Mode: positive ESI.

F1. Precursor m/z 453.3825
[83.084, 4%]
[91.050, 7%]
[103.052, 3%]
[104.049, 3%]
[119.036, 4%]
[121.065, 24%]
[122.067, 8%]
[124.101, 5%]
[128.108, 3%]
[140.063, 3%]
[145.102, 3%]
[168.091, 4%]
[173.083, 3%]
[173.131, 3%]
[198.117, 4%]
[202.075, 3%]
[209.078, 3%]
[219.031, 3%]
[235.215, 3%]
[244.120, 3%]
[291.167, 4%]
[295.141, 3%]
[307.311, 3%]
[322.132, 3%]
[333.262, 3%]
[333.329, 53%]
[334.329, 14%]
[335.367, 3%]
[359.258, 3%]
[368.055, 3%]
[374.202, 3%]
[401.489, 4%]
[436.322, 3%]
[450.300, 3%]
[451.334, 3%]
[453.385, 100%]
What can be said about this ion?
Fragments with one fitting formula: 121.065 C8H9O+, 104.049 C7H6N+. No formula scored well. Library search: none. RT = 349 s

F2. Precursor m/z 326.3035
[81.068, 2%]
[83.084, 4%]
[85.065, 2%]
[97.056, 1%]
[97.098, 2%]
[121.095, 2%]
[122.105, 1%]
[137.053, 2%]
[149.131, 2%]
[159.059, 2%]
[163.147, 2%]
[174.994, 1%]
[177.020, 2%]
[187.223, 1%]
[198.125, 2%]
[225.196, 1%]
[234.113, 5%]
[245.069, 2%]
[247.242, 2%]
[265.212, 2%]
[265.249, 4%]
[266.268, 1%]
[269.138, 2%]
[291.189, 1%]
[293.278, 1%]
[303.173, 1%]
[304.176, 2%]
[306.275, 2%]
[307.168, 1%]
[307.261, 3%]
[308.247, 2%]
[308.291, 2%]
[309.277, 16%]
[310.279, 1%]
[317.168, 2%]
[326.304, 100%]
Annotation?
Ion formula probably C20H40NO2+. RT = 364 s

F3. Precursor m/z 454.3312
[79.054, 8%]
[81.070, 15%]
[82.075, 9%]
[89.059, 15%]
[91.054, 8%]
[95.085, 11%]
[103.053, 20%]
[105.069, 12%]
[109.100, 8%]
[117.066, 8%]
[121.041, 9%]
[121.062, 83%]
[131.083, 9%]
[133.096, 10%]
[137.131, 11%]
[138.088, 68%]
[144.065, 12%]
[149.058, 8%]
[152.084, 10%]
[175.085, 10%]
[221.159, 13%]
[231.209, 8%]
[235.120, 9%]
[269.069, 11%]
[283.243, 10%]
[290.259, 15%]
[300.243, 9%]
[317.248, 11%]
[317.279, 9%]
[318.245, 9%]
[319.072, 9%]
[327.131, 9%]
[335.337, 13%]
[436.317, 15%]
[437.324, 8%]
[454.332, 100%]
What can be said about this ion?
Composition C29H44NO3+; not identified further. RT = 381 s

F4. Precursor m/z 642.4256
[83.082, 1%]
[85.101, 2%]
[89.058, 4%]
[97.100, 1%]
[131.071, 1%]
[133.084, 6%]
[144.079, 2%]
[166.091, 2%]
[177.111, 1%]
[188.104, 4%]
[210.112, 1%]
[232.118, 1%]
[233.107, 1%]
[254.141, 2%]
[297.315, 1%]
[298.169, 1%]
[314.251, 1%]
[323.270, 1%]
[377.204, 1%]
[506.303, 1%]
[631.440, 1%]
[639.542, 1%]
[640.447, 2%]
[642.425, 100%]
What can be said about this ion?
Fragments with one fitting formula: 144.079 C10H10N+, 97.100 C7H13+, 85.101 C6H13+. No formula scored well. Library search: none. RT = 458 s

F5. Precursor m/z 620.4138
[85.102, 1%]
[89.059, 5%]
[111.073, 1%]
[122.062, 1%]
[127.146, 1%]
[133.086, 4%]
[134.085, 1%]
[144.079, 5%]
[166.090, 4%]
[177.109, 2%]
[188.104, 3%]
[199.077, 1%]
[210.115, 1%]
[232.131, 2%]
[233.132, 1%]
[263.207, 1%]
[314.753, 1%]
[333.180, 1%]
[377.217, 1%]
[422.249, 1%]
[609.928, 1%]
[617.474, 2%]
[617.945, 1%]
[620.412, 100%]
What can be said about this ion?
Fragments with one fitting formula: 133.086 C6H13O3+, 89.059 C4H9O2+, 85.102 C6H13+. Possible markers: 133.086 (polyethylene glycol unit), 89.059 (polyethylene glycol unit). No formula scored well. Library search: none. RT = 460 s

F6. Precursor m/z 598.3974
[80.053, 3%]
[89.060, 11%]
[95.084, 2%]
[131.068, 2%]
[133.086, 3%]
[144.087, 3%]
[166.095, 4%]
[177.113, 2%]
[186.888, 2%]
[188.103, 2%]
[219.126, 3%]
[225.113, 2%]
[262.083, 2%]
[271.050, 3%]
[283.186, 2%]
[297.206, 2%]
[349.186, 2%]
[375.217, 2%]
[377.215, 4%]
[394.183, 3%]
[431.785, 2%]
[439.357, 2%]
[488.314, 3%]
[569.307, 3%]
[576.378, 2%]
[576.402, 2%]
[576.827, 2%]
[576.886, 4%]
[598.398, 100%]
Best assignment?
Fragments with one fitting formula: 133.086 C6H13O3+, 89.060 C4H9O2+. Possible markers: 133.086 (polyethylene glycol unit), 89.060 (polyethylene glycol unit). No formula scored well. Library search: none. RT = 462 s

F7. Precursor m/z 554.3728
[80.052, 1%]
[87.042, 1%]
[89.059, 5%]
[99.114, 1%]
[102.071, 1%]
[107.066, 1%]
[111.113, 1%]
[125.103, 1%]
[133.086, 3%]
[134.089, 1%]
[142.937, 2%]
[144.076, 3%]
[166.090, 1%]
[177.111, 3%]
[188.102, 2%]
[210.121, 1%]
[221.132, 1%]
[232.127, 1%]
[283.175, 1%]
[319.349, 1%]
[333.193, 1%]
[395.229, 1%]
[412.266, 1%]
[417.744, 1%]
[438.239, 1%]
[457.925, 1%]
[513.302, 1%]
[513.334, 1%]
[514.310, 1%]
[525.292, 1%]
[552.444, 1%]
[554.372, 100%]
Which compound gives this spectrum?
Fragments with one fitting formula: 144.076 C5H10N3O2+, 133.086 C6H13O3+, 89.059 C4H9O2+. Possible markers: 133.086 (polyethylene glycol unit), 89.059 (polyethylene glycol unit). No formula scored well. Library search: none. RT = 464 s

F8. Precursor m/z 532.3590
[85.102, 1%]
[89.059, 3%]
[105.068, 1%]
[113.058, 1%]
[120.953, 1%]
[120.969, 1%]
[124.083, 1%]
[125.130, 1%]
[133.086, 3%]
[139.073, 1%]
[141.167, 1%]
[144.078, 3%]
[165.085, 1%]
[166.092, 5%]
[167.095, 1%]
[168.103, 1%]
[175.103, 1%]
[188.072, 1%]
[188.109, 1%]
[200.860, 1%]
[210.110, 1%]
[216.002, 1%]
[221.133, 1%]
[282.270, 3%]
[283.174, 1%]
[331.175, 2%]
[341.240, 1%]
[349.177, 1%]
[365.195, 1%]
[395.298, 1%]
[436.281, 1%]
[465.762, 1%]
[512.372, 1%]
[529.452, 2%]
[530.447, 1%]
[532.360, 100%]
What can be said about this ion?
Fragments with one fitting formula: 133.086 C6H13O3+, 89.059 C4H9O2+. Possible markers: 133.086 (polyethylene glycol unit), 89.059 (polyethylene glycol unit). No formula scored well. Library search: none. RT = 466 s

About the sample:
Source: Homo sapiens
Mass spectrometer: maXis
Study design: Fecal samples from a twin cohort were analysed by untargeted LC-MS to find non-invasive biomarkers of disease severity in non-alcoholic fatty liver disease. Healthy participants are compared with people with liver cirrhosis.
Clinical group: liver cirrhosis
Extract: methanol-water (1:1)
Method: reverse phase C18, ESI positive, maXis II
Material: feces
Data set: twin study
Accession: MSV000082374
